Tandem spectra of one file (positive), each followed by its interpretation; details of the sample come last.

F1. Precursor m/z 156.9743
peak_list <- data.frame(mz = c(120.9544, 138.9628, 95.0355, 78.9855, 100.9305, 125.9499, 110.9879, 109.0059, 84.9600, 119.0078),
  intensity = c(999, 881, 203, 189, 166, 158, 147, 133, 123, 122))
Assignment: Reads as inorganic or metal-containing ion. Confidence 0.80. Retention 1489 s.

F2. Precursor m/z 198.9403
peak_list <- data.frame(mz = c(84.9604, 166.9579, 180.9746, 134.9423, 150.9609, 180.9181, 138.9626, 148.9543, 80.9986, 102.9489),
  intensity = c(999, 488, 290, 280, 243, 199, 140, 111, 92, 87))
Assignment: Reads as inorganic or metal-containing ion. Confidence 0.80. Retention 1496 s.

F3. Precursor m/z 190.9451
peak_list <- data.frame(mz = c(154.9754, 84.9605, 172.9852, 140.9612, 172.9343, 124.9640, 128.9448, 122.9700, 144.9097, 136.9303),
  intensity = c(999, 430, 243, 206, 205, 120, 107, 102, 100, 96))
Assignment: Reads as inorganic or metal-containing ion. Confidence 0.80. Retention 1459 s.

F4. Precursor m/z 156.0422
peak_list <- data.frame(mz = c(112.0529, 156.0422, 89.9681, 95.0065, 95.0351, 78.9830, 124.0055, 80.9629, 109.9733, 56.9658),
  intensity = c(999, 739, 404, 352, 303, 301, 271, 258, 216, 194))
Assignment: Precursor loses CO2 to 112.0529. No confident formula. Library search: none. Retention 1467 s.

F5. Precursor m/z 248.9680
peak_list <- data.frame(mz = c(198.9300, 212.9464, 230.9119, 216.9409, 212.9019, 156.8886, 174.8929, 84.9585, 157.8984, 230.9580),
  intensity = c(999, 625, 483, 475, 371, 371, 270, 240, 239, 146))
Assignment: Reads as inorganic or metal-containing ion. This scan alone may not settle the call. Confidence 0.76. Retention 1486 s.

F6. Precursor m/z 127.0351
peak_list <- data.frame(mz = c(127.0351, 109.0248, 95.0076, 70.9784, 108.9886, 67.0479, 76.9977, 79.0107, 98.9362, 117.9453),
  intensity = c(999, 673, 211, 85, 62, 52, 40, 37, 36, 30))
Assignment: Reads as magnesium adduct ion (MgC3H7N2O2+). This scan alone may not settle the call. Confidence 0.56. Retention 1457 s.

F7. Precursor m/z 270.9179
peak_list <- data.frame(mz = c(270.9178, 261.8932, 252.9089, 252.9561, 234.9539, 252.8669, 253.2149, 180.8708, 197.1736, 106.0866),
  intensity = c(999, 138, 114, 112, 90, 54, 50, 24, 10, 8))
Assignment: Reads as inorganic or metal-containing ion. This scan alone may not settle the call. Confidence 0.71. Retention 1462 s.

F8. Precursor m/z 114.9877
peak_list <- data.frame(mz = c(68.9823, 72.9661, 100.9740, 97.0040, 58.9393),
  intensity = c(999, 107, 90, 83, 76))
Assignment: Reads as inorganic or metal-containing ion. Confidence 0.80. Retention 1476 s.

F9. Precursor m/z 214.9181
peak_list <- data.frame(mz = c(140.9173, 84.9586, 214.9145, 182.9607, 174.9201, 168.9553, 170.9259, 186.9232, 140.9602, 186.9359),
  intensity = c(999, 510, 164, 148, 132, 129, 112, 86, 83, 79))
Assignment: Reads as inorganic or metal-containing ion. Confidence 0.80. Retention 1499 s.

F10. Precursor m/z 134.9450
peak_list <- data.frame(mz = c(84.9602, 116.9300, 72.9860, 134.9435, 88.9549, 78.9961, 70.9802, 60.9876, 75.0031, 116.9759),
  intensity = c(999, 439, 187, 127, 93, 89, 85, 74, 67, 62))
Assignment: Reads as inorganic or metal-containing ion. Confidence 0.80. Retention 1476 s.

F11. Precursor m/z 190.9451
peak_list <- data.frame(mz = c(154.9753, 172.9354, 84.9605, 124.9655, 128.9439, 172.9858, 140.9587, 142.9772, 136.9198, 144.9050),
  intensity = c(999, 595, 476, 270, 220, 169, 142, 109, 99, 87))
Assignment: Reads as inorganic or metal-containing ion. Confidence 0.80. Retention 1490 s.

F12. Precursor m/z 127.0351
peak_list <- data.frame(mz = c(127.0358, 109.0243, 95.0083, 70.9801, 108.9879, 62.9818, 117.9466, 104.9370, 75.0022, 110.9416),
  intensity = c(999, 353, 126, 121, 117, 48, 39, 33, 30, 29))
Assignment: Precursor loses H2O to 109.0243, CH4O to 95.0083. No confident formula. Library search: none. Retention 1488 s.

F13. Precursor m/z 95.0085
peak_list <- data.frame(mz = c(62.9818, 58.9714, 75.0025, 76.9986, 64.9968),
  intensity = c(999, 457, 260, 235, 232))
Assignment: Precursor loses H2O to 76.9986, HF to 75.0025, CH2O to 64.9968, CH4O to 62.9818. No confident formula. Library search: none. Retention 1495 s.

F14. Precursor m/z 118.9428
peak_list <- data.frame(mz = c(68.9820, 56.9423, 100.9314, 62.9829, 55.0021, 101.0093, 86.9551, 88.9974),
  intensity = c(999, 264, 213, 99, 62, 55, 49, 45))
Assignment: Reads as inorganic or metal-containing ion. Confidence 0.80. Retention 1462 s.

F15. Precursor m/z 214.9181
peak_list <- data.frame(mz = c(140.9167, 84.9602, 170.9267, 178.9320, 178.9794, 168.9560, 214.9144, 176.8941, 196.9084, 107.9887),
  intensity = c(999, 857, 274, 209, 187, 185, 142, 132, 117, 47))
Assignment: Reads as inorganic or metal-containing ion. Confidence 0.80. Retention 1469 s.

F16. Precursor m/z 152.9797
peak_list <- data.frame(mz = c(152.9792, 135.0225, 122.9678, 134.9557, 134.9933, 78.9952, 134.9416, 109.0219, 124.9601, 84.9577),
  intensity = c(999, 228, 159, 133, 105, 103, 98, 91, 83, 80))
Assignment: Reads as inorganic or metal-containing ion. This scan alone may not settle the call. Confidence 0.75. Retention 1468 s.

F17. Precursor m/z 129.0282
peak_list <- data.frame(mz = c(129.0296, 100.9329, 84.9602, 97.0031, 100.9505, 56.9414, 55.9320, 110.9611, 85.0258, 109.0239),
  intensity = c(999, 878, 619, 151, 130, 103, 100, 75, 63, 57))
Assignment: Reads as inorganic or metal-containing ion. Confidence 0.80. Retention 1468 s.

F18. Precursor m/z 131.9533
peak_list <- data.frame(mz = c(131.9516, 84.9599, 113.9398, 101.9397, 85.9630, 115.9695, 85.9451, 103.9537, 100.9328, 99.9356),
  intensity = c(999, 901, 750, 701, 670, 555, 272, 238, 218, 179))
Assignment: Reads as inorganic or metal-containing ion. Confidence 0.80. Retention 1477 s.

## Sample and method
Mass spectrometer: 6545 Q-TOF LC/MS
Run type: blank
Title: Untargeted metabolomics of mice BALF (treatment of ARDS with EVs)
